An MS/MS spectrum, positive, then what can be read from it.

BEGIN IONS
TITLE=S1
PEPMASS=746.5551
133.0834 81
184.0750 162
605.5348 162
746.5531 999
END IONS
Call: Tentative composition C40H78N2O8P+. The selected precursor is its M+1 isotope peak. (p = 0.71). Elutes at 689 s.

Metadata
Preparation in this study: Plasma lipid extraction; UPLC (ACQUITY H-Class) coupled to TripleTOF 5600 mass spectrometer.
Run type: pooled QC
Project: Comparable plasma lipid changes in patients with high-grade cervical intraepithelial neoplasia and patients with cervical cancer
Keywords: Cervical cancer, Lipid metabolism
